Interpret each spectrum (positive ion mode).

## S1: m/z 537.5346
Other peaks (≤ 25 %): 300.3093; 283.2827; 537.5364 [precursor]; 519.5259 | Main peaks (> 25 %): 299.3061 [C18H39N2O+]; 282.2796 [C18H36NO+]; 281.2960 [C18H37N2+]
Which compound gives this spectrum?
Tentatively N-[2-(hexadecanoylamino)ethyl]hexadecanamide, CCCCCCCCCCCCCCCC(=O)NCCNC(=O)CCCCCCCCCCCCCCC or a related isomer (C34H68N2O2, [M+H]+). Estimated probability 0.68. Observed at 57.4 min.
Candidates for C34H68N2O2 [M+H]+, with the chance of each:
  N-[2-(hexadecanoylamino)ethyl]hexadecanamide, CCCCCCCCCCCCCCCC(=O)NCCNC(=O)CCCCCCCCCCCCCCC: 68%
  none of these: 32%

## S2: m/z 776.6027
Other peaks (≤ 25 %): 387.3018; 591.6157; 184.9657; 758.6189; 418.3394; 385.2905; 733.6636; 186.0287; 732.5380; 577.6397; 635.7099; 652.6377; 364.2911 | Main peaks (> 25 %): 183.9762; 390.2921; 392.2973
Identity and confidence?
Tentative composition C46H82NO8+. This scan alone may not settle the call. Much of the strong signal is not assigned to this ion. Observed at 57.3 min.

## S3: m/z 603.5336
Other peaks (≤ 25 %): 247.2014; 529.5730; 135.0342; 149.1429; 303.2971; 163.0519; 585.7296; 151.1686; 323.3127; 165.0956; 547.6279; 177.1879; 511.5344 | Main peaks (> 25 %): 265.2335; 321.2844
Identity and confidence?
Tentative composition C39H71O4+. This scan alone may not settle the call. Observed at 56.5 min.

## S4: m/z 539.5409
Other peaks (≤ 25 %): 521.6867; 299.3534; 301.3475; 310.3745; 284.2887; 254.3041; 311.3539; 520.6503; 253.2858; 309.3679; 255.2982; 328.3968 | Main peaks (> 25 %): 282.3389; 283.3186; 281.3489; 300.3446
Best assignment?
Tentative composition C34H69N2O2+. What was isolated is the M+2 isotope of that ion. Observed at 57.5 min.

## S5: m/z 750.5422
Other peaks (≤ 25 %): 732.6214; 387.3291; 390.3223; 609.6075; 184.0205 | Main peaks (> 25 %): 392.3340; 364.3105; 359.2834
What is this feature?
Tentative composition C43H77NO7P+. This scan alone may not settle the call. Observed at 56.6 min.

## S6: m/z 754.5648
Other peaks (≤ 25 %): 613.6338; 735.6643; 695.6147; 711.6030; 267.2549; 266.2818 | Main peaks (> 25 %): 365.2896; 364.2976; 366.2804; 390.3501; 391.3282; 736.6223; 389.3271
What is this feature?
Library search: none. Formula candidates: C39H80NO12+ 0.10. Observed at 57.5 min.

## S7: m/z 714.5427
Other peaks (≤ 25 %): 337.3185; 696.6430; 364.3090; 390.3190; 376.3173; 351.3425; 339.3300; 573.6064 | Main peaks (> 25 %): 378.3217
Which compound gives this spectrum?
Tentative composition C40H77NO7P+. This scan alone may not settle the call. Observed at 57.3 min.

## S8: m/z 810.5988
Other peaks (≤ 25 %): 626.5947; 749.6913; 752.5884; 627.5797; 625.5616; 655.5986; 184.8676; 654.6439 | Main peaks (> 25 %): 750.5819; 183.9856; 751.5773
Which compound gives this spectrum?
Tentative composition C46H85NO8P+. This scan alone may not settle the call. Much of the strong signal is not assigned to this ion. Observed at 57.5 min.

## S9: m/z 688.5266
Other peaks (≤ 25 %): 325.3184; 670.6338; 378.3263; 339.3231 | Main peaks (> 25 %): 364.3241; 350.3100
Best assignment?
Composition C38H75NO7P+; not identified further. This scan alone may not settle the call. Estimated probability 0.98. Observed at 56.5 min.

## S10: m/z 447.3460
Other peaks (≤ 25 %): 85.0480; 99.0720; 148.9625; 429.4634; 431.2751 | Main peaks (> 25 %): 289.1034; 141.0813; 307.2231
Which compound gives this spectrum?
Tentative composition C28H47O4+. This scan alone may not settle the call. Much of the strong signal is not assigned to this ion. Observed at 57.0 min.

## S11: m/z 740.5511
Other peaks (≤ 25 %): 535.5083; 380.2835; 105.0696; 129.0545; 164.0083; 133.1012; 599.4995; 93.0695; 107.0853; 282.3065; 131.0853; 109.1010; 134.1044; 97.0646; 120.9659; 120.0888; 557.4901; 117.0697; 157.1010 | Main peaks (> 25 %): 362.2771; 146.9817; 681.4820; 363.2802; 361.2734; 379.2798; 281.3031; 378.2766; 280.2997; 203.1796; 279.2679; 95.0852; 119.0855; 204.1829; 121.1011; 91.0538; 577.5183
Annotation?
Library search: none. No formula scored well. By mass alone: 157.1010 C12H13+, 133.1012 C10H13+, 131.0853 C10H11+, 129.0545 C6H9O3+, 121.1011 C9H13+, 119.0855 C9H11+, 117.0697 C9H9+, 109.1010 C8H13+, 107.0853 C8H11+, 105.0696 C8H9+, 97.0646 C6H9O+, 95.0852 C7H11+, 93.0695 C7H9+, 91.0538 C7H7+. Observed at 57.0 min.

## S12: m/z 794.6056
Other peaks (≤ 25 %): 652.6796; 734.6658; 735.7292; 184.7997; 651.6719; 528.4796 | Main peaks (> 25 %): 183.9918 [C7H5O4P+•]; 653.6703
Annotation?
Tentative composition C46H85NO7P+. This scan alone may not settle the call. Estimated probability 0.77. Observed at 56.6 min.

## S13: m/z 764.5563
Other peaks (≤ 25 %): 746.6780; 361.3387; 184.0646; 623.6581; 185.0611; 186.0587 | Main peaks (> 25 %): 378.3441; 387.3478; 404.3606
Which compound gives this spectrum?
Tentative composition C44H79NO7P+. This scan alone may not settle the call. Observed at 57.1 min.

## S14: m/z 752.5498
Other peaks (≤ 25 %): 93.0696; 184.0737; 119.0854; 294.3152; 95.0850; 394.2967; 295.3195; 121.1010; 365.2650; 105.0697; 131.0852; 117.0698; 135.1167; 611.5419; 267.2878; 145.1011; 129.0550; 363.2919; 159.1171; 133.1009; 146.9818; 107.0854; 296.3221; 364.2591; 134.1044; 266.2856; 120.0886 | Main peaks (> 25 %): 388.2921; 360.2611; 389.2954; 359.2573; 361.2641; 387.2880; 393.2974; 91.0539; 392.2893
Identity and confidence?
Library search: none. No formula scored well. By mass alone: 159.1171 C12H15+, 145.1011 C11H13+, 135.1167 C10H15+, 133.1009 C10H13+, 131.0852 C10H11+, 129.0550 C6H9O3+, 121.1010 C9H13+, 119.0854 C9H11+, 117.0698 C9H9+, 107.0854 C8H11+, 105.0697 C8H9+, 95.0850 C7H11+, 93.0696 C7H9+, 91.0539 C7H7+. Observed at 56.7 min.

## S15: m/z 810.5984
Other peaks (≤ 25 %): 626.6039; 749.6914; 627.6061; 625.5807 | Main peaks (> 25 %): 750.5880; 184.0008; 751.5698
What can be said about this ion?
Tentative composition C46H85NO8P+. This scan alone may not settle the call. Observed at 56.4 min.

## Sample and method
Species: Homo sapiens
Mass spectrometer: LTQ Orbitrap Velos
Study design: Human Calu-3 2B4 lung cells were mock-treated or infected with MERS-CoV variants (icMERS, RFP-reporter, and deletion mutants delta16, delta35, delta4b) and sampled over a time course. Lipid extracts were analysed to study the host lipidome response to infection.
Material: Calu-3 2B4 cells
Treatment: MERS-CoV expressing RFP infection
Method: lipidomics, positive mode
Time: 7 hours
Title: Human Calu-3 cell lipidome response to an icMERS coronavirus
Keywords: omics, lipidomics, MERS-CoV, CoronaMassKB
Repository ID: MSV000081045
